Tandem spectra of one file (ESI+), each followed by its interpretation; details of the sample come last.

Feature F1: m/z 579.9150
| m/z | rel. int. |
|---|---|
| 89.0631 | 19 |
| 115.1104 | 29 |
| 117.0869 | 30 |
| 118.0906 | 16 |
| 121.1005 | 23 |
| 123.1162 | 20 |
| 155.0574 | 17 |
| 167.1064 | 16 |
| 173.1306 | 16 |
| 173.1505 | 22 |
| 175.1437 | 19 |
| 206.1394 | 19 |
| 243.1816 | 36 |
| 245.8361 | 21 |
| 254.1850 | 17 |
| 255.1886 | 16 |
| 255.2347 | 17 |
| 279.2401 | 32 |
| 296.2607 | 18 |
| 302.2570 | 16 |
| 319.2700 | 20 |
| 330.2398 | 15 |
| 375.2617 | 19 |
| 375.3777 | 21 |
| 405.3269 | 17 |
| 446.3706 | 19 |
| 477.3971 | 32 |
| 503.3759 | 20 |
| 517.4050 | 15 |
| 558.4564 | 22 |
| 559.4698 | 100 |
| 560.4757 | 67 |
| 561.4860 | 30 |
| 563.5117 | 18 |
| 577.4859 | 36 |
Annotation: Low-mass fragments fit 123.1162 C9H15+, 121.1005 C9H13+. Retention time: 8.6 min.

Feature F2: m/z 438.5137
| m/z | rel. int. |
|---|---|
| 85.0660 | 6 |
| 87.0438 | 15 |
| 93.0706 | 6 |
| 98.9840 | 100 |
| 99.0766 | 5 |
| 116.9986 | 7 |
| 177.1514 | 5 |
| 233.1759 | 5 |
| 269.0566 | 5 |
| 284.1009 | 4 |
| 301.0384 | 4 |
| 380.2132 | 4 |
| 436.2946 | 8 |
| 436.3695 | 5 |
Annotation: Likely inorganic or metal-containing ion. Retention time: 8.7 min.

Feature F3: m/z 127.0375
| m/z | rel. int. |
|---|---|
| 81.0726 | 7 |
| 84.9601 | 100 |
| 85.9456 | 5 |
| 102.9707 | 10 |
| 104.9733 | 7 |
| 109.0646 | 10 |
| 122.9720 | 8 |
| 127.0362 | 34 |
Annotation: Likely inorganic or metal-containing ion. Retention time: 1.3 min.

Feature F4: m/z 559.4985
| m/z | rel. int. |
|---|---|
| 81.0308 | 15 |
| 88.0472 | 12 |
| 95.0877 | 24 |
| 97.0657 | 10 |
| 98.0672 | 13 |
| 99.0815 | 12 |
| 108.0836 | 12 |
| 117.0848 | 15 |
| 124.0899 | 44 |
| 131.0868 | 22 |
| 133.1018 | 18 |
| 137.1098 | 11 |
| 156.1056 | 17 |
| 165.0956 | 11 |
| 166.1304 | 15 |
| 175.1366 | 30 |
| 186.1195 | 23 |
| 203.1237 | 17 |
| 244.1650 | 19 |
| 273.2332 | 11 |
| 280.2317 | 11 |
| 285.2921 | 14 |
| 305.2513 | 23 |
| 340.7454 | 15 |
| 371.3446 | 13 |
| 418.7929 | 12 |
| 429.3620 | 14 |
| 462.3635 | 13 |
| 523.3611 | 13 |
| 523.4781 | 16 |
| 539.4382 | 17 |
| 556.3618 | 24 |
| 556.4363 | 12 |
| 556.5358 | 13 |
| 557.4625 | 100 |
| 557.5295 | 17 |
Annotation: Neutral losses: 2 H2O to 523.4781. Low-mass fragments fit 99.0815 C6H11O+, 97.0657 C6H9O+. Retention time: 9.0 min.

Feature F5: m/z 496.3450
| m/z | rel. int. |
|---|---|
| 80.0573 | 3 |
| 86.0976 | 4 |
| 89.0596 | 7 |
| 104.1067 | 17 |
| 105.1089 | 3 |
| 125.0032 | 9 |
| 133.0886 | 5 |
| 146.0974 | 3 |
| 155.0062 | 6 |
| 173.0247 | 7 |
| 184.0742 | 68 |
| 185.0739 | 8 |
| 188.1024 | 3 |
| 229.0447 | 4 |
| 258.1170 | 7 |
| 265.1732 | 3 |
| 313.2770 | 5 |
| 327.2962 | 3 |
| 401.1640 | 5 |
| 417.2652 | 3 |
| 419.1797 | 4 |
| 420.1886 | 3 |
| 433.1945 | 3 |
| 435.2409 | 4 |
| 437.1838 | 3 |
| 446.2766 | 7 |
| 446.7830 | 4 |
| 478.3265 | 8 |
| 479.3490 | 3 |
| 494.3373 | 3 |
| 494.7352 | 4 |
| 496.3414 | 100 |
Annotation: Low-mass fragments fit 104.1067 C5H14NO+, 89.0596 C4H9O2+. Possible markers: 104.1067 (choline). Retention time: 5.8 min.

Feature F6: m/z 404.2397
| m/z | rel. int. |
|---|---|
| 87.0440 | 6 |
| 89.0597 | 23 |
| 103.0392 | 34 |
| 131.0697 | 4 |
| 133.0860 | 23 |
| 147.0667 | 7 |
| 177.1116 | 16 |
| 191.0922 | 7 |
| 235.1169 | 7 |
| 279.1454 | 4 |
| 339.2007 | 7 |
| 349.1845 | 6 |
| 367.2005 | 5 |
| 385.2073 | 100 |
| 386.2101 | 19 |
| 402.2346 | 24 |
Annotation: Low-mass fragments fit 103.0392 C4H7O3+, 89.0597 C4H9O2+, 87.0440 C4H7O2+. Possible markers: 89.0597 (polyethylene glycol unit). Retention time: 2.5 min.

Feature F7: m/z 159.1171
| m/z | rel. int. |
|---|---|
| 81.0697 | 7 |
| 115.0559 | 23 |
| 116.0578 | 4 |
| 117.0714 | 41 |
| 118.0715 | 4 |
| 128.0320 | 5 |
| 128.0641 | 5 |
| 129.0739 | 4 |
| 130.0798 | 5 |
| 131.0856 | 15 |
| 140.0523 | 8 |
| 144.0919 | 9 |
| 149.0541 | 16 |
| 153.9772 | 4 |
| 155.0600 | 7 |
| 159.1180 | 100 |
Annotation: Ion formula probably C12H15+. Possibly formed in the source. Retention time: 3.5 min.

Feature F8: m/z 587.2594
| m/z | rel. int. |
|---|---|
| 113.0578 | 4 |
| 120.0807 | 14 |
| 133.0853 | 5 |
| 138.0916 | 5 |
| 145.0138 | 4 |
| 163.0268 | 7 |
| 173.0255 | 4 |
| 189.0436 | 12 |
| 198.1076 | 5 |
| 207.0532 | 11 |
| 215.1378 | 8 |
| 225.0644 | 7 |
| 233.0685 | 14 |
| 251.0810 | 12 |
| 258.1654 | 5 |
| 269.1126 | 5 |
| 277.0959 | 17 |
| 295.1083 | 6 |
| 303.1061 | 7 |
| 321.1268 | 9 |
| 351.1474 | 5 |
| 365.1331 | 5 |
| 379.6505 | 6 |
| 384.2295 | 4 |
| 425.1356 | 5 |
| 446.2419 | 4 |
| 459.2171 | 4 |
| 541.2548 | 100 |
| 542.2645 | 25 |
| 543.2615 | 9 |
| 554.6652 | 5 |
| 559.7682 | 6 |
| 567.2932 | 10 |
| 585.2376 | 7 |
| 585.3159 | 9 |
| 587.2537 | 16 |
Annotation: Neutral losses: CH2O2 to 541.2548. Low-mass fragments fit 120.0807 C8H10N+. Retention time: 2.8 min.

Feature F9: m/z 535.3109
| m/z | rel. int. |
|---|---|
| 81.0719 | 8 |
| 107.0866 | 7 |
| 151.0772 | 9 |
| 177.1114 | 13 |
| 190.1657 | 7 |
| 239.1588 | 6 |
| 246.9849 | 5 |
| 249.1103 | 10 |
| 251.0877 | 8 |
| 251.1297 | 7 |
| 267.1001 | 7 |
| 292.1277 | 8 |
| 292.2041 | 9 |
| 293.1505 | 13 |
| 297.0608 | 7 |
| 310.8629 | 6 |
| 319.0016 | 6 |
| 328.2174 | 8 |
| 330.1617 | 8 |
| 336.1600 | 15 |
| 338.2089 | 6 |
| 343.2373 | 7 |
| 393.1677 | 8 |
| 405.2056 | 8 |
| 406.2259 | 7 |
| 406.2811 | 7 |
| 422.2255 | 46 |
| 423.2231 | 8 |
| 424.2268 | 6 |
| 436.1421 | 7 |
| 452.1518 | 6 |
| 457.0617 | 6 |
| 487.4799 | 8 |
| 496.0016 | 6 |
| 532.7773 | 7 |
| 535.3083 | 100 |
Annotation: Ion formula probably C24H48NaO11+. Another ion of the same compound would help confirm this. Retention time: 4.6 min.

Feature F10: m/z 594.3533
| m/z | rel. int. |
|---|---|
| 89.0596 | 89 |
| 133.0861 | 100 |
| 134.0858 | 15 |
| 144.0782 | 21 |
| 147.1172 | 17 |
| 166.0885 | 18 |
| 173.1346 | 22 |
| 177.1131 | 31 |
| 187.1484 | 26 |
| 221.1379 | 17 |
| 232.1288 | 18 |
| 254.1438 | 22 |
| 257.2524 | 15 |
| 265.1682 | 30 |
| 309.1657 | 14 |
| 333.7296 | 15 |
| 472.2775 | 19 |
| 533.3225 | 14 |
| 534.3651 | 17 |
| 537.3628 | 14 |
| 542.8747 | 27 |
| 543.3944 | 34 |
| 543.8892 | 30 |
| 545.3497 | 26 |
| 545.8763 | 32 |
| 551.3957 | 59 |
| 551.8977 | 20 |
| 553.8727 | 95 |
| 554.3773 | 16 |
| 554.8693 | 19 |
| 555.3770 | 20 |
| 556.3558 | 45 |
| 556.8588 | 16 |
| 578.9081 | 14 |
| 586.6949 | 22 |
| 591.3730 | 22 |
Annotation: Low-mass fragments fit 147.1172 C11H15+, 89.0596 C4H9O2+. Possible markers: 89.0596 (polyethylene glycol unit). Retention time: 6.0 min.

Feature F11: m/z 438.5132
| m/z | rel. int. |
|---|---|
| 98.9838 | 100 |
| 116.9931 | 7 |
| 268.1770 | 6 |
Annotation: Likely inorganic or metal-containing ion. Retention time: 9.5 min.

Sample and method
Organism: Homo sapiens
MS platform: maXis impact HD
Sample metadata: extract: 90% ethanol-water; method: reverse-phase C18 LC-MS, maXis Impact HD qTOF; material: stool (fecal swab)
Dataset: American Gut Phase 1 - Metabolomics
